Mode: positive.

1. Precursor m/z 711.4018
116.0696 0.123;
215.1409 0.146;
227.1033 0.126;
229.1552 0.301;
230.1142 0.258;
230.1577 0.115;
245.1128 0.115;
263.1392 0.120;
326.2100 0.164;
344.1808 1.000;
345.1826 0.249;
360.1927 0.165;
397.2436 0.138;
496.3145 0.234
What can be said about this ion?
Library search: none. No confident formula. Small ions: 116.0696 C5H10NO2+. Elutes at 398 s.

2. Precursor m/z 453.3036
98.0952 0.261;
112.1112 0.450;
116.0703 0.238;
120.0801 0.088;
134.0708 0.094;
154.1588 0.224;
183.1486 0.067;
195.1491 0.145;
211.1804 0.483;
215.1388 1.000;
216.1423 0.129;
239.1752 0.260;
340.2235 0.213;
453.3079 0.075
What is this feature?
Tentative composition C23H41N4O5+. A better scan would help confirm this. Estimated probability 0.76. Elutes at 341 s.
Assigned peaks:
- 98.0952 = C6H12N+
- 112.1112 = C7H14N+
- 116.0703 = C5H10NO2+
- 134.0708 = C7H8N3+
- 154.1588 = C10H20N+
- 195.1491 = C11H19N2O+
- 211.1804 = C12H23N2O+
- 215.1388 = C10H19N2O3+
- 453.3079 = C23H41N4O5+ precursor

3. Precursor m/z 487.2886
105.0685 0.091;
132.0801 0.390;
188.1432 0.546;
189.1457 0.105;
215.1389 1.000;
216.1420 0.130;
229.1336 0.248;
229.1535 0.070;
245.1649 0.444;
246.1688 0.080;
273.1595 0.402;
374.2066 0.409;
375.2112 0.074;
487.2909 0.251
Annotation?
C26H39N4O5+; most likely C26H38N4O5 as [M+H]+. No structure assigned. Estimated probability 0.77. Elutes at 388 s.
Assigned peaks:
- 105.0685 = C8H9+
- 132.0801 = C9H10N+
- 188.1432 = C13H18N+
- 215.1389 = C10H19N2O3+
- 229.1336 = C14H17N2O+
- 245.1649 = C15H21N2O+
- 273.1595 = C16H21N2O2+
- 487.2909 = C26H39N4O5+ precursor

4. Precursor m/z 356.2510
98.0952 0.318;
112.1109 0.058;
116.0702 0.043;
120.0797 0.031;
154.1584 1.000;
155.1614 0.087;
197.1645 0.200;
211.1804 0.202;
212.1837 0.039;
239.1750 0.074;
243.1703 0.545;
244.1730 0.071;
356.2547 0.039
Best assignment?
C18H34N3O4+; most likely C18H33N3O4 as [M+H]+. No structure assigned. Likely class: Carboxylic acids and derivatives. A better scan would help confirm this. Estimated probability 0.74. Elutes at 342 s.
Assigned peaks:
- 98.0952 = C6H12N+
- 112.1109 = C7H14N+
- 116.0702 = C5H10NO2+
- 154.1584 = C10H20N+
- 197.1645 = C11H21N2O+
- 211.1804 = C12H23N2O+
- 239.1750 = C13H23N2O2+
- 356.2547 = C18H34N3O4+ precursor

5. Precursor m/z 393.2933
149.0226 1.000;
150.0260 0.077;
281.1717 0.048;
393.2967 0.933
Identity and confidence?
C22H42NaO4+; most likely C22H42O4 as [M+Na]+. No structure assigned. Elutes at 865 s.

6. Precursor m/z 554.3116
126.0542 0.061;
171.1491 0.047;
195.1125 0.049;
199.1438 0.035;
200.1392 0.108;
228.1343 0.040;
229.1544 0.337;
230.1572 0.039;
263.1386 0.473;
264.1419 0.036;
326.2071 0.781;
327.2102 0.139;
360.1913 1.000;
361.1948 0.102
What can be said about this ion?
C26H44N5O8+; most likely C26H43N5O8 as [M+H]+. No structure assigned. A better scan would help confirm this. Estimated probability 0.81. Elutes at 319 s.
Assigned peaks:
- 126.0542 = C6H8NO2+
- 171.1491 = C9H19N2O+
- 195.1125 = C10H15N2O2+
- 200.1392 = C9H18N3O2+
Chance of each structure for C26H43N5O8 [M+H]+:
- CCC(C)C(NC(=O)C1CCCN1C(=O)C1CCCN1C(=O)C(NC(=O)C(N)CC(=O)O)C(C)CC)C(=O)O (in silico): 7%
- CCC(C)C(NC(=O)C(N)CC(=O)O)C(=O)N1CCCC1C(=O)N1CCCC1C(=O)NC(CC(C)C)C(=O)O (in silico): 3%
- none of these: 90%

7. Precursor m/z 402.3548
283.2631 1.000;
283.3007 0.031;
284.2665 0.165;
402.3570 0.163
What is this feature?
Likely 2-hexadecanoyloxyethyl-bis(2-hydroxyethyl)-methylazanium, CCCCCCCCCCCCCCCC(=O)OCC[N+](C)(CCO)CCO or a close isomer (C23H48NO4, [M]+). Estimated probability 0.70. Elutes at 631 s.
Assigned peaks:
- 283.2631 = C18H35O2+
- 402.3570 = C23H48NO4+ precursor
Chance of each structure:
- 2-hexadecanoyloxyethyl-bis(2-hydroxyethyl)-methylazanium, CCCCCCCCCCCCCCCC(=O)OCC[N+](C)(CCO)CCO as [M]+: 70%
- 2-[2-[2-(methylamino)ethoxy]ethoxy]ethyl hexadecanoate, CCCCCCCCCCCCCCCC(=O)OCCOCCOCCNC as [M+H]+: 5%
- none of these: 25%

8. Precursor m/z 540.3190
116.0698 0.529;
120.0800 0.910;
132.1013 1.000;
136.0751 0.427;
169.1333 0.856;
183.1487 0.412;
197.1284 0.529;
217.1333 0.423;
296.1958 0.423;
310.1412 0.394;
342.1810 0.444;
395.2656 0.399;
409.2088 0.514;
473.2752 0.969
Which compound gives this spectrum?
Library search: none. No confident formula. Small ions: 116.0698 C5H10NO2+. Elutes at 427 s.

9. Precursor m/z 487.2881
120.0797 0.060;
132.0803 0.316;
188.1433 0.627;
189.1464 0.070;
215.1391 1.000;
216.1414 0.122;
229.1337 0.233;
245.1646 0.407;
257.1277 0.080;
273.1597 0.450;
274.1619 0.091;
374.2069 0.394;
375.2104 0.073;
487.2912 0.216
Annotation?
C26H39N4O5+; most likely C26H38N4O5 as [M+H]+. No structure assigned. Estimated probability 0.77. Elutes at 385 s.
Assigned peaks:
- 132.0803 = C9H10N+
- 188.1433 = C13H18N+
- 215.1391 = C10H19N2O3+
- 229.1337 = C14H17N2O+
- 245.1646 = C15H21N2O+
- 257.1277 = C15H17N2O2+
- 273.1597 = C16H21N2O2+
- 487.2912 = C26H39N4O5+ precursor

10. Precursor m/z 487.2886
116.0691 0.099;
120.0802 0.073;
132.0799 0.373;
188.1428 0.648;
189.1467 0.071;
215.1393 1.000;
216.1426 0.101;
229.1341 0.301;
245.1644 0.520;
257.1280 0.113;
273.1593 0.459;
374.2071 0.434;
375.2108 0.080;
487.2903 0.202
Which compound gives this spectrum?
C26H39N4O5+; most likely C26H38N4O5 as [M+H]+. No structure assigned. Estimated probability 0.77. Elutes at 384 s.
Assigned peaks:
- 116.0691 = C5H10NO2+
- 132.0799 = C9H10N+
- 188.1428 = C13H18N+
- 229.1341 = C14H17N2O+
- 245.1644 = C15H21N2O+
- 273.1593 = C16H21N2O2+
- 487.2903 = C26H39N4O5+ precursor

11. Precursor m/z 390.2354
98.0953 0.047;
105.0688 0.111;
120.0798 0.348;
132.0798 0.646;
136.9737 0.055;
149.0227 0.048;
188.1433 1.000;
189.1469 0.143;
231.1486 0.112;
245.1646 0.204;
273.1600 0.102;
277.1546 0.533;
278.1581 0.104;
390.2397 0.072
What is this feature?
Tentative composition C21H32N3O4+. Estimated probability 0.78. Elutes at 392 s.
Assigned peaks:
- 98.0953 = C6H12N+
- 105.0688 = C8H9+
- 132.0798 = C9H10N+
- 149.0227 = C8H5O3+
- 188.1433 = C13H18N+
- 231.1486 = C14H19N2O+
- 245.1646 = C15H21N2O+
- 273.1600 = C16H21N2O2+
- 390.2397 = C21H32N3O4+ precursor

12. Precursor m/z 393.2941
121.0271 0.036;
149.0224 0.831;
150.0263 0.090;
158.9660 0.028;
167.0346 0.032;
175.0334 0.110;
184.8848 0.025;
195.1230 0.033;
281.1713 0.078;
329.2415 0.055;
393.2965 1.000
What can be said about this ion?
C22H42NaO4+; most likely C22H42O4 as [M+Na]+. No structure assigned. Elutes at 862 s.

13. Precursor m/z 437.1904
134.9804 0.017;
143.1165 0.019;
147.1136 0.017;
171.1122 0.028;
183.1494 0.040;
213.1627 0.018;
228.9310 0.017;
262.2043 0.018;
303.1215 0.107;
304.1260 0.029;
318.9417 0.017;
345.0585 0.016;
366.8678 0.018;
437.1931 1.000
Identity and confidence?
Tentative composition C24H30NaO6+. A better scan would help confirm this. Elutes at 560 s.

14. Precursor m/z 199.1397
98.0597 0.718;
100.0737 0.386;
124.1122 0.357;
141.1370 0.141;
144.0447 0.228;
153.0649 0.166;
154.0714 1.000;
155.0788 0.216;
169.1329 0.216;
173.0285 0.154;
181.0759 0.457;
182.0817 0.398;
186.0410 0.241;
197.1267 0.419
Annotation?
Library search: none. No confident formula. Small ions: 124.1122 C8H14N+. Elutes at 368 s.

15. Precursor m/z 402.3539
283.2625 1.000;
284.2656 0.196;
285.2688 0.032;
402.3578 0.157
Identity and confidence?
Likely 2-hexadecanoyloxyethyl-bis(2-hydroxyethyl)-methylazanium, CCCCCCCCCCCCCCCC(=O)OCC[N+](C)(CCO)CCO or a close isomer (C23H48NO4, [M]+). Estimated probability 0.70. Elutes at 632 s.
Assigned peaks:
- 283.2625 = C18H35O2+
- 402.3578 = C23H48NO4+ precursor
Chance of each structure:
- 2-hexadecanoyloxyethyl-bis(2-hydroxyethyl)-methylazanium, CCCCCCCCCCCCCCCC(=O)OCC[N+](C)(CCO)CCO as [M]+: 70%
- 2-[2-[2-(methylamino)ethoxy]ethoxy]ethyl hexadecanoate, CCCCCCCCCCCCCCCC(=O)OCCOCCOCCNC as [M+H]+: 5%
- none of these: 25%

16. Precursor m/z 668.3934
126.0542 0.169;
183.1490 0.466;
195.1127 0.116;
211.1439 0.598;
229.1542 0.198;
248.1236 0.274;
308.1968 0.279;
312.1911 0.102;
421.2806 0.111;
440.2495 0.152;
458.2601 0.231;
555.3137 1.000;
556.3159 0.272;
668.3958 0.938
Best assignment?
[M+H]+ of C31H53N7O9; a weak lead is CCC(C)C(N)C(=O)N1CCCC1C(=O)N1CCCC1C(=O)NC(CC(C)C)C(=O)NC(C(=O)NC(CCC(N)=O)C(=O)O)C(C)O or something close to it. Likely class: Polypeptides. Estimated probability 0.52. Elutes at 282 s.
Assigned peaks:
- 126.0542 = C6H8NO2+
- 195.1127 = C10H15N2O2+
- 211.1439 = C11H19N2O2+
- 440.2495 = C20H34N5O6+
- 668.3958 = C31H54N7O9+ precursor
Chance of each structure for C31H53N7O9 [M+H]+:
- CCC(C)C(N)C(=O)N1CCCC1C(=O)N1CCCC1C(=O)NC(CC(C)C)C(=O)NC(C(=O)NC(CCC(N)=O)C(=O)O)C(C)O: 37%
- CCC(C)C(N)C(=O)N1CCCC1C(=O)N1CCCC1C(=O)NC(C(=O)NC(C(=O)NC(CCC(N)=O)C(=O)O)C(C)O)C(C)CC (in silico): 3%
- none of these: 60%

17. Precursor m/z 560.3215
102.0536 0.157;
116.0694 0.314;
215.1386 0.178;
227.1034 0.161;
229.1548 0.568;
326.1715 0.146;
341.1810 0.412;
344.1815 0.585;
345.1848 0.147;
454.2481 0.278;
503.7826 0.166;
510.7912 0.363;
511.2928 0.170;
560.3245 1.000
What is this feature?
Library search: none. No confident formula. Small ions: 116.0694 C5H10NO2+, 102.0536 C4H8NO2+. Elutes at 375 s.

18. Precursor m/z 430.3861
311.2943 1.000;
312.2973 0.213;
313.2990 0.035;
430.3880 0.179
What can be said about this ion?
[M]+ of C25H52NO4; a weak lead is bis(2-hydroxyethyl)-methyl-(2-octadecanoyloxyethyl)azanium, CCCCCCCCCCCCCCCCCC(=O)OCC[N+](C)(CCO)CCO or something close to it. Estimated probability 0.62. Elutes at 680 s.
Assigned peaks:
- 311.2943 = C20H39O2+
- 430.3880 = C25H52NO4+ precursor
Chance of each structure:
- bis(2-hydroxyethyl)-methyl-(2-octadecanoyloxyethyl)azanium, CCCCCCCCCCCCCCCCCC(=O)OCC[N+](C)(CCO)CCO as [M]+: 62%
- 2-(2-prop-2-enoxyethoxy)ethyl octadecanoate, C=CCOCCOCCOC(=O)CCCCCCCCCCCCCCCCC as [M+NH4]+: 4%
- 2-[2-[2-(methylamino)ethoxy]ethoxy]ethyl octadecanoate, CCCCCCCCCCCCCCCCCC(=O)OCCOCCOCCNC as [M+H]+: 3%
- none of these: 31%

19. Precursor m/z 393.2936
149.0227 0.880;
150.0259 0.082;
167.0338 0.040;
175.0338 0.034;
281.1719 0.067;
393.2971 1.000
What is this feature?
C22H42NaO4+; most likely C22H42O4 as [M+Na]+. No structure assigned. Elutes at 863 s.

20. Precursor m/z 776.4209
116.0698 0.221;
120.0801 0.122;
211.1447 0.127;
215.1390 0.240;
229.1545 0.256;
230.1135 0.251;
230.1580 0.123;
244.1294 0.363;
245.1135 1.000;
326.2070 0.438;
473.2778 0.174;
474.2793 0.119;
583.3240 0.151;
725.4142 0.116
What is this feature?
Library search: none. No confident formula. Small ions: 116.0698 C5H10NO2+. Elutes at 382 s.

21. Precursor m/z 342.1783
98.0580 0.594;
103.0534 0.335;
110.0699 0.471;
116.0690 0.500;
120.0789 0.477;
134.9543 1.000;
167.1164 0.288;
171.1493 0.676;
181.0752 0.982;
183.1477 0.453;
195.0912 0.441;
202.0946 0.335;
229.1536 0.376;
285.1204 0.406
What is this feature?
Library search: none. No confident formula. Small ions: 116.0690 C5H10NO2+. Elutes at 372 s.

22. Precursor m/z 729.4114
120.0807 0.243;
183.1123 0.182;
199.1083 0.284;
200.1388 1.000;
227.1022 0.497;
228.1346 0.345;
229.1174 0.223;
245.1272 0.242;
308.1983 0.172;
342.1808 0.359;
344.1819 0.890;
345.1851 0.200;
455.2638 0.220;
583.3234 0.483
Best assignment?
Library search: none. No confident formula. Elutes at 415 s.

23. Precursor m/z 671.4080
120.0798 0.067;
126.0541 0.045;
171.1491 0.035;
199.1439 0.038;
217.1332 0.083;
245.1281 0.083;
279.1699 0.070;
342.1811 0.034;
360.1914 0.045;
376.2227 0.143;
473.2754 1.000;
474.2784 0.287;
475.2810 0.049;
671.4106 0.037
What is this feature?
[M+H]+ of C35H54N6O7; a weak lead is CC(C)CC(NC(=O)C(Cc1ccccc1)NC(=O)C1CCCN1C(=O)C1CCCN1C(=O)C(NC(=O)C(N)C(C)C)C(C)C)C(=O)O or something close to it. Likely class: Polypeptides. Estimated probability 0.58. Elutes at 364 s.
Assigned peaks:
- 126.0541 = C6H8NO2+
- 217.1332 = C13H17N2O+
- 473.2754 = C25H37N4O5+
- 671.4106 = C35H55N6O7+ precursor
Chance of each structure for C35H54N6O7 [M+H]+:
- CC(C)CC(NC(=O)C(Cc1ccccc1)NC(=O)C1CCCN1C(=O)C1CCCN1C(=O)C(NC(=O)C(N)C(C)C)C(C)C)C(=O)O: 58%
- CCC(C)C(NC(=O)C(Cc1ccccc1)NC(=O)C1CCCN1C(=O)C1CCCN1C(=O)C(NC(=O)C(N)C(C)C)C(C)C)C(=O)O (in silico): 5%
- none of these: 37%

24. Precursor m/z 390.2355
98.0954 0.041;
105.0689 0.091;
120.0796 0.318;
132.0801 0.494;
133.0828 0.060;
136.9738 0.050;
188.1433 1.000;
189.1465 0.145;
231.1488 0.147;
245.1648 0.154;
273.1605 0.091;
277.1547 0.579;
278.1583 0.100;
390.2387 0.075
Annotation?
Tentative composition C21H32N3O4+. Estimated probability 0.78. Elutes at 416 s.
Assigned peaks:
- 98.0954 = C6H12N+
- 105.0689 = C8H9+
- 132.0801 = C9H10N+
- 188.1433 = C13H18N+
- 231.1488 = C14H19N2O+
- 245.1648 = C15H21N2O+
- 273.1605 = C16H21N2O2+
- 390.2387 = C21H32N3O4+ precursor

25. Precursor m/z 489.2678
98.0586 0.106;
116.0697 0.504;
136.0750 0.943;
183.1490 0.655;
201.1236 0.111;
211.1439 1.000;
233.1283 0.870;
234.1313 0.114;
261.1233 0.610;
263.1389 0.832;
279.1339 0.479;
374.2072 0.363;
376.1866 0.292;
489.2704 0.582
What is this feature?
[M+H]+ of C25H36N4O6; a weak lead is CC(C)CC(N)C(=O)N1CCCC1C(=O)NC(Cc1ccc(O)cc1)C(=O)N1CCCC1C(=O)O or something close to it. Likely class: Polypeptides. Estimated probability 0.52. Elutes at 275 s.
Assigned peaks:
- 98.0586 = C5H8NO+
- 116.0697 = C5H10NO2+
- 136.0750 = C8H10NO+
- 201.1236 = C9H17N2O3+
- 211.1439 = C11H19N2O2+
- 374.2072 = C20H28N3O4+
- 489.2704 = C25H37N4O6+ precursor
Chance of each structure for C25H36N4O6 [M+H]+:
- CC(C)CC(N)C(=O)N1CCCC1C(=O)NC(Cc1ccc(O)cc1)C(=O)N1CCCC1C(=O)O: 34%
- CCC(C)C(N)C(=O)N1CCCC1C(=O)NC(Cc1ccc(O)cc1)C(=O)N1CCCC1C(=O)O (in silico): 6%
- none of these: 60%

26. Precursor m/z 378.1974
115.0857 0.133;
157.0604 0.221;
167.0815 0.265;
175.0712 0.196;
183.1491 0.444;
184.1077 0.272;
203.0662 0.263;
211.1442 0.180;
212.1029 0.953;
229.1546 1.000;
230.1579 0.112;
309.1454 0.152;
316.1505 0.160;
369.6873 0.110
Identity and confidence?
Reads as magnesium adduct ion (MgC18H30N2O5+). Estimated probability 0.60. Elutes at 298 s.

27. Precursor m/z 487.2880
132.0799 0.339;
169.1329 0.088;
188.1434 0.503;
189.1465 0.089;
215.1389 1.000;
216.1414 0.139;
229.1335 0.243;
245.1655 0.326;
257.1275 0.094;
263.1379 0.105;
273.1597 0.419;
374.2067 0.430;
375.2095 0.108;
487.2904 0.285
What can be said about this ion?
C26H39N4O5+; most likely C26H38N4O5 as [M+H]+. No structure assigned. Estimated probability 0.76. Elutes at 387 s.
Assigned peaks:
- 132.0799 = C9H10N+
- 169.1329 = C9H17N2O+
- 188.1434 = C13H18N+
- 215.1389 = C10H19N2O3+
- 229.1335 = C14H17N2O+
- 245.1655 = C15H21N2O+
- 257.1275 = C15H17N2O2+
- 263.1379 = C14H19N2O3+
- 273.1597 = C16H21N2O2+
- 487.2904 = C26H39N4O5+ precursor

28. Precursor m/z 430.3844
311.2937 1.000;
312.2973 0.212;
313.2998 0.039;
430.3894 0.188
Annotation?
[M]+ of C25H52NO4; a weak lead is bis(2-hydroxyethyl)-methyl-(2-octadecanoyloxyethyl)azanium, CCCCCCCCCCCCCCCCCC(=O)OCC[N+](C)(CCO)CCO or something close to it. Estimated probability 0.62. Elutes at 681 s.
Assigned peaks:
- 311.2937 = C20H39O2+
- 430.3894 = C25H52NO4+ precursor
Chance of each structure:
- bis(2-hydroxyethyl)-methyl-(2-octadecanoyloxyethyl)azanium, CCCCCCCCCCCCCCCCCC(=O)OCC[N+](C)(CCO)CCO as [M]+: 62%
- 2-(2-prop-2-enoxyethoxy)ethyl octadecanoate, C=CCOCCOCCOC(=O)CCCCCCCCCCCCCCCCC as [M+NH4]+: 4%
- 2-[2-[2-(methylamino)ethoxy]ethoxy]ethyl octadecanoate, CCCCCCCCCCCCCCCCCC(=O)OCCOCCOCCNC as [M+H]+: 3%
- none of these: 31%

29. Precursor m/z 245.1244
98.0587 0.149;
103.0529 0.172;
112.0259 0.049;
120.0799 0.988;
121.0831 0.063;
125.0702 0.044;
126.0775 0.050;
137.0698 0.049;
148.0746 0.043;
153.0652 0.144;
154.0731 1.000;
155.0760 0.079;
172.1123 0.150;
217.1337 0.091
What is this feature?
Likely cyclo(L-Phe-D-Pro), O=C1NC(Cc2ccccc2)C(=O)N2CCCC12 or a close isomer (C14H16N2O2, [M+H]+). Likely class: Carboxylic acids and derivatives. Estimated probability 0.84. Elutes at 279 s.
Assigned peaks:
- 98.0587 = C5H8NO+
- 103.0529 = C8H7+
- 125.0702 = C6H9N2O+
- 137.0698 = C7H9N2O+
- 148.0746 = C9H10NO+
- 153.0652 = C7H9N2O2+
- 172.1123 = C12H14N+
- 217.1337 = C13H17N2O+
Chance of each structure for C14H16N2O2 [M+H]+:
- cyclo(L-Phe-D-Pro), O=C1NC(Cc2ccccc2)C(=O)N2CCCC12: 84%
- none of these: 16%

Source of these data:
Sample origin: Photorhabdus or Xenorhabdus
Mass spectrometer: impact
Preparation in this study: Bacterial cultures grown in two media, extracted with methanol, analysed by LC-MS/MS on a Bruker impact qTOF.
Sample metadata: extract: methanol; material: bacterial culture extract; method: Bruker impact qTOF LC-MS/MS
Title: PhotoXeno Thai screen
